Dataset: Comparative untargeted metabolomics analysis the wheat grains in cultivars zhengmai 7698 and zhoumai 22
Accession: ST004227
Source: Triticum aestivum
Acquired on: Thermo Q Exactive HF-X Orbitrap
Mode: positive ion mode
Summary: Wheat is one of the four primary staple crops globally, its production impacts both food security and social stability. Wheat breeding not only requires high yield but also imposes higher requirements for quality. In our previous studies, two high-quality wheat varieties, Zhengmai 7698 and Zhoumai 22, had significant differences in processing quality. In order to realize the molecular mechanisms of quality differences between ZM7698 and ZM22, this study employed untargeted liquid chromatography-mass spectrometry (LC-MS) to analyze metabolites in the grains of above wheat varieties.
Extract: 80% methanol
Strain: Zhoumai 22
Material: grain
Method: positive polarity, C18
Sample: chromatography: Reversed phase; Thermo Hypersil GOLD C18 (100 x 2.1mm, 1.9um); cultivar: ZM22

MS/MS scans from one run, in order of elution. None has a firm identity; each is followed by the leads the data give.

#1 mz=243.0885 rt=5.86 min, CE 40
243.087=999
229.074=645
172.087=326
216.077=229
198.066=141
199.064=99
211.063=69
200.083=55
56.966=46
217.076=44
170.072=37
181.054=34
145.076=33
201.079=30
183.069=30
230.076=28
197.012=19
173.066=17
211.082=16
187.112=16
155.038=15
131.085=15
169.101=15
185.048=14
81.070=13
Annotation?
Composition C12H11N4O2+; not identified further. A better scan would help confirm this. The spectrum may be mixed.

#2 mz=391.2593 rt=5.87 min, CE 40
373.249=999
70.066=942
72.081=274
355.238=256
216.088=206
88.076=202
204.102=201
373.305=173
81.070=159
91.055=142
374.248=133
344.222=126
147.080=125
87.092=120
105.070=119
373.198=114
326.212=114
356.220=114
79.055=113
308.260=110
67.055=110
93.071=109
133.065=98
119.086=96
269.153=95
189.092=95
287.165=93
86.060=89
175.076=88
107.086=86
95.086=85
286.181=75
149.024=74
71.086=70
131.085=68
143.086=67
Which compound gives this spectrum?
Neutral losses: H2O to 373.249. Formula candidates: C22H35N2O4+ (score 0.97, explains 79%). If right, neutral C22H34N2O4, [M+H]+. If C22H35N2O4+: fragments: 373.249 C22H33N2O3+, 355.238 C22H31N2O2+, 344.222 C21H30NO3+, 326.212 C21H28NO2+, 308.260 C19H34NO2+, 287.165 C18H23O3+, 286.181 C18H24NO2+, 204.102 C12H14NO2+, 189.092 C12H13O2+, 175.076 C11H11O2+, 149.024 C8H5O3+, 147.080 C10H11O+, 143.086 C11H11+, 133.065 C9H9O+, 131.085 C10H11+, 119.086 C9H11+, 107.086 C8H11+, 105.070 C8H9+, 95.086 C7H11+, 93.071 C7H9+, 91.055 C7H7+, 88.076 C4H10NO+, 87.092 C4H11N2+, 86.060 C4H8NO+, 81.070 C6H9+, 79.055 C6H7+, 72.081 C4H10N+, 71.086 C5H11+, 70.066 C4H8N+, 67.055 C5H7+. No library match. The spectrum may be mixed.

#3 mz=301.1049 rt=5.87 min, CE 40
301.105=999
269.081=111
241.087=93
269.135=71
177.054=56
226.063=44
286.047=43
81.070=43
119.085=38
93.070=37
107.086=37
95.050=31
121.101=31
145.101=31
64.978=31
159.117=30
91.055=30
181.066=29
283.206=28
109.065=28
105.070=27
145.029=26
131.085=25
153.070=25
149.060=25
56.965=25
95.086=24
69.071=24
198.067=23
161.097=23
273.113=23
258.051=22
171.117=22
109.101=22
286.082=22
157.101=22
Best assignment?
Ion formula probably C15H18NaO5+. A better scan would help confirm this. Confidence 0.81. The spectrum may be mixed.
Peak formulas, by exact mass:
  69.071: C5H9+
  81.070: C6H9+
  91.055: C7H7+
  93.070: C7H9+
  95.050: C6H7O+
  95.086: C7H11+
  105.070: C8H9+
  107.086: C8H11+
  109.065: C7H9O+
  109.101: C8H13+
  119.085: C9H11+
  121.101: C9H13+
  131.085: C10H11+
  145.029: C9H5O2+
  145.101: C11H13+
  149.060: C9H9O2+
  153.070: C12H9+
  157.101: C12H13+
  159.117: C12H15+
  161.097: C11H13O+
  171.117: C13H15+
  177.054: C10H9O3+
  181.066: C13H9O+
  198.067: C13H10O2+•
  241.087: C15H13O3+ (loss of H5NaO2)
  258.051: C12H11NaO5+•
  286.082: C14H15NaO5+•
  301.105: C15H18NaO5+ precursor

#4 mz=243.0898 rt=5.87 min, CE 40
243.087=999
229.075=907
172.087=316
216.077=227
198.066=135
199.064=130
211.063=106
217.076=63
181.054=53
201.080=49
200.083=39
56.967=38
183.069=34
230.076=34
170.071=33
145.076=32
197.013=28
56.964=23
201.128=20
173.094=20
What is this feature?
Formula: undetermined. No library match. The spectrum may be mixed.

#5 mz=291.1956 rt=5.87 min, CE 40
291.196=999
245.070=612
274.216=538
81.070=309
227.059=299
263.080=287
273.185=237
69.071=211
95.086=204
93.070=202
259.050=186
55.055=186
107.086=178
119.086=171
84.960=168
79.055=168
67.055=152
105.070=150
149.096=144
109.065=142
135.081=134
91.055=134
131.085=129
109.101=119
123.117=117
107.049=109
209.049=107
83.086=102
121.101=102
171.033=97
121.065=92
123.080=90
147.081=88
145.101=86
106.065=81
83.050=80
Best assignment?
Composition C18H27O3+; not identified further. Confidence 0.98. The spectrum may be mixed.
Peak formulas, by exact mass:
  55.055: C4H7+
  67.055: C5H7+
  69.071: C5H9+
  79.055: C6H7+
  81.070: C6H9+
  83.050: C5H7O+
  83.086: C6H11+
  91.055: C7H7+
  93.070: C7H9+
  95.086: C7H11+
  105.070: C8H9+
  107.049: C7H7O+
  107.086: C8H11+
  109.065: C7H9O+
  109.101: C8H13+
  119.086: C9H11+
  121.065: C8H9O+
  121.101: C9H13+
  123.080: C8H11O+
  123.117: C9H15+
  131.085: C10H11+
  135.081: C9H11O+
  145.101: C11H13+
  147.081: C10H11O+
  149.096: C10H13O+
  273.185: C18H25O2+ (loss of H2O)
  291.196: C18H27O3+ precursor

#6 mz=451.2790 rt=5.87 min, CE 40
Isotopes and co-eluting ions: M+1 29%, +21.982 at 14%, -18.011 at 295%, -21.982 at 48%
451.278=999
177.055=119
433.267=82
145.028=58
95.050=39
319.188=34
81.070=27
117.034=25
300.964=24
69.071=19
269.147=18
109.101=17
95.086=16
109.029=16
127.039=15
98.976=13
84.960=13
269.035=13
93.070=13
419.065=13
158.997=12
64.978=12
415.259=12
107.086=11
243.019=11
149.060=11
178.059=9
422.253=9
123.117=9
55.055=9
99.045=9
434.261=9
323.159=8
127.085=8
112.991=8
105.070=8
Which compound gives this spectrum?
By mass alone: 127.039 C6H7O3+, 123.117 C9H15+, 109.101 C8H13+, 109.029 C6H5O2+, 107.086 C8H11+, 105.070 C8H9+, 99.045 C5H7O2+, 95.086 C7H11+, 95.050 C6H7O+, 93.070 C7H9+, 81.070 C6H9+, 69.071 C5H9+, 55.055 C4H7+. Formula: undetermined. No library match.

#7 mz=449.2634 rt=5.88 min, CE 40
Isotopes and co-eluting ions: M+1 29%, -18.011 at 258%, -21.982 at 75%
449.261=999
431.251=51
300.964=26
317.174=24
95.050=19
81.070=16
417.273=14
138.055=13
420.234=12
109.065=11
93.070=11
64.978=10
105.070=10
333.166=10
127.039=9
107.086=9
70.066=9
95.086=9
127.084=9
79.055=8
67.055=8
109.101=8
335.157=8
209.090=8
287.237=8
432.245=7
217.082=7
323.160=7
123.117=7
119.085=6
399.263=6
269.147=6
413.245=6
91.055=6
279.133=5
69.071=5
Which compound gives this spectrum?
Ion formula probably C22H38N2NaO6+. Another ion of the same compound would help confirm this. Confidence 0.61.
Peak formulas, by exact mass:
  67.055: C5H7+
  69.071: C5H9+
  70.066: C4H8N+
  79.055: C6H7+
  81.070: C6H9+
  91.055: C7H7+
  93.070: C7H9+
  95.050: C6H7O+
  95.086: C7H11+
  105.070: C8H9+
  107.086: C8H11+
  109.065: C7H9O+
  109.101: C8H13+
  119.085: C9H11+
  123.117: C9H15+
  127.039: C6H7O3+
  127.084: C4H12N2NaO+
  138.055: C7H8NO2+
  209.090: C8H14N2NaO3+
  217.082: C8H13N2O5+
  269.147: C11H22N2NaO4+
  279.133: C12H20N2NaO4+
  287.237: C20H31O+
  317.174: C17H26NaO4+
  449.261: C22H38N2NaO6+ precursor

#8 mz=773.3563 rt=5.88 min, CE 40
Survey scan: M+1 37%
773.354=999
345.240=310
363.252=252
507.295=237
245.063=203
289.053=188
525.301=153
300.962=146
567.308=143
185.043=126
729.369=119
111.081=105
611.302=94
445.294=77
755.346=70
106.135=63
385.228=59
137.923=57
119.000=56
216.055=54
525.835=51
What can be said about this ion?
Ion formula probably C35H58NaO17+. Confidence 0.72.
Peak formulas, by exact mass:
  111.081: C7H11O+
  185.043: C6H10NaO5+
  245.063: C8H14NaO7+
  289.053: C9H14NaO9+
  345.240: C20H34NaO3+
  363.252: C20H36NaO4+
  445.294: C25H42NaO5+
  729.369: C34H58NaO15+ (loss of CO2)
  755.346: C35H56NaO16+ (loss of H2O)
  773.354: C35H58NaO17+ precursor

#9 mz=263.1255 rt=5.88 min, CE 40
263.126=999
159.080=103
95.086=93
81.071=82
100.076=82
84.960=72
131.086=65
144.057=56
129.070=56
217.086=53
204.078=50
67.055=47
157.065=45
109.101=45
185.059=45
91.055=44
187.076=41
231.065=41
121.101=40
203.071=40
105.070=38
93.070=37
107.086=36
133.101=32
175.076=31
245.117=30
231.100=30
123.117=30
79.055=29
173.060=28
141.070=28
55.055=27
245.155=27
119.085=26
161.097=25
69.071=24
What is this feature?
Ion formula probably C13H20NaO4+. Another ion of the same compound would help confirm this. Confidence 0.89. The spectrum may be mixed.
Peak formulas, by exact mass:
  55.055: C4H7+
  67.055: C5H7+
  69.071: C5H9+
  79.055: C6H7+
  81.071: C6H9+
  91.055: C7H7+
  93.070: C7H9+
  95.086: C7H11+
  105.070: C8H9+
  107.086: C8H11+
  109.101: C8H13+
  119.085: C9H11+
  121.101: C9H13+
  123.117: C9H15+
  129.070: C10H9+
  131.086: C10H11+
  133.101: C10H13+
  141.070: C11H9+
  144.057: C10H8O+•
  157.065: C11H9O+
  159.080: C11H11O+
  161.097: C11H13O+
  175.076: C11H11O2+ (loss of C2H9NaO2)
  231.100: C12H16NaO3+ (loss of CH4O)
  263.126: C13H20NaO4+ precursor

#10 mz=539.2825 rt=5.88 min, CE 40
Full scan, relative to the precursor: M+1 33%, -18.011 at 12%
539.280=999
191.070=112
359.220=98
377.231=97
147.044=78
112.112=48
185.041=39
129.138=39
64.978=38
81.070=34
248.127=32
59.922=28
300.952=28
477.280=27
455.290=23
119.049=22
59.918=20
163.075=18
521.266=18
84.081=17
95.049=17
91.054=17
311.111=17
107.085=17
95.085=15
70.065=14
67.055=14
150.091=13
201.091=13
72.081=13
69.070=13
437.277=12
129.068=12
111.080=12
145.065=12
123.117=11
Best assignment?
Neutral losses: C6H10O5 to 377.231, C6H12O6 to 359.220. By mass alone: 123.117 C9H15+, 112.112 C7H14N+, 107.085 C8H11+, 95.085 C7H11+, 95.049 C6H7O+, 91.054 C7H7+, 84.081 C5H10N+, 81.070 C6H9+, 72.081 C4H10N+, 70.065 C4H8N+, 69.070 C5H9+, 67.055 C5H7+. Formula: undetermined. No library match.

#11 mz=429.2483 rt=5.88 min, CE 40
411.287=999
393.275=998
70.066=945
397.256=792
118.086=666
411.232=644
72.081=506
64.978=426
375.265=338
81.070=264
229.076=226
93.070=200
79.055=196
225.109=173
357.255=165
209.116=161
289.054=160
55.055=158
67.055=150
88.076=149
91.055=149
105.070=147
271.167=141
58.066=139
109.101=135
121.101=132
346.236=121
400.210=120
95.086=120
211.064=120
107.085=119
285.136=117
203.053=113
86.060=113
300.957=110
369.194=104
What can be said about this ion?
By mass alone: 121.101 C9H13+, 118.086 C5H12NO2+, 107.085 C8H11+, 105.070 C8H9+, 95.086 C7H11+, 93.070 C7H9+, 91.055 C7H7+, 88.076 C4H10NO+, 86.060 C4H8NO+, 81.070 C6H9+, 79.055 C6H7+, 72.081 C4H10N+, 70.066 C4H8N+, 67.055 C5H7+, 58.066 C3H8N+, 55.055 C4H7+. Formula: undetermined. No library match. The spectrum may be mixed.

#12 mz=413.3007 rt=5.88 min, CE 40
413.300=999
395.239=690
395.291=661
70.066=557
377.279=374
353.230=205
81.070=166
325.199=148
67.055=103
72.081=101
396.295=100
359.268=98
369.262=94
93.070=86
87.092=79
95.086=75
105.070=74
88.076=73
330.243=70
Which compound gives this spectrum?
Ion formula probably C22H41N2O5+. Confidence 0.54. The spectrum may be mixed.
Peak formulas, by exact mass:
  67.055: C5H7+
  70.066: C4H8N+
  72.081: C4H10N+
  81.070: C6H9+
  87.092: C4H11N2+
  88.076: C4H10NO+
  93.070: C7H9+
  95.086: C7H11+
  105.070: C8H9+
  330.243: C21H32NO2+ (loss of CH9NO3)
  395.291: C22H39N2O4+ (loss of H2O)
  413.300: C22H41N2O5+ precursor

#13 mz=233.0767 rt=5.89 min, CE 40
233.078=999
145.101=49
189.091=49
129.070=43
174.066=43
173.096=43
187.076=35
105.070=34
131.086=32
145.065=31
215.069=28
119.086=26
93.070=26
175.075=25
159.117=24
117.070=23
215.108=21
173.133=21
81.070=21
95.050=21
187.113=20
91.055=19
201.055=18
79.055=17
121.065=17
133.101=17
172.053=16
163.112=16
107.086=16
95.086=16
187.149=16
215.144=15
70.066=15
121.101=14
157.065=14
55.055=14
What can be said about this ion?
By mass alone: 133.101 C10H13+, 131.086 C10H11+, 117.070 C9H9+, 107.086 C8H11+, 105.070 C8H9+, 95.050 C6H7O+, 93.070 C7H9+, 91.055 C7H7+, 81.070 C6H9+, 79.055 C6H7+, 70.066 C4H8N+, 55.055 C4H7+. Formula: undetermined. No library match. The spectrum may be mixed.

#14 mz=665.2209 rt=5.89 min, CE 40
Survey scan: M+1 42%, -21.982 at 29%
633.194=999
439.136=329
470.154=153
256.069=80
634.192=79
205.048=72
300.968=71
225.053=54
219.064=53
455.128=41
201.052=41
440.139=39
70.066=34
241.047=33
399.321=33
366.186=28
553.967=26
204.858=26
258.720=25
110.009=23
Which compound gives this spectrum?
C33H38NaO13+; most likely C33H38O13 as [M+Na]+. No structure assigned. A better scan would help confirm this. Confidence 0.78.
Peak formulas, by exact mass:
  201.052: C10H10NaO3+
  205.048: C9H10NaO4+
  219.064: C10H12NaO4+
  225.053: C12H10NaO3+
  439.136: C22H24NaO8+
  633.194: C32H34NaO12+ (loss of CH4O)

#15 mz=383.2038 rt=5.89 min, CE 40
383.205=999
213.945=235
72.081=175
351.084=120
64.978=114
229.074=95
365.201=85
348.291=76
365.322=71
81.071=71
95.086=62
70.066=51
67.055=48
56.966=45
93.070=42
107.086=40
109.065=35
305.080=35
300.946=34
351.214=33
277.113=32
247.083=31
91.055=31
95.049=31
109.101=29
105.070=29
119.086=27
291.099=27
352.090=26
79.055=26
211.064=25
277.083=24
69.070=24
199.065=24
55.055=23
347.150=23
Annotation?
By mass alone: 119.086 C9H11+, 109.101 C8H13+, 109.065 C7H9O+, 107.086 C8H11+, 105.070 C8H9+, 95.086 C7H11+, 95.049 C6H7O+, 93.070 C7H9+, 91.055 C7H7+, 81.071 C6H9+, 79.055 C6H7+, 72.081 C4H10N+, 70.066 C4H8N+, 69.070 C5H9+, 67.055 C5H7+, 55.055 C4H7+. Formula: undetermined. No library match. The spectrum may be mixed.
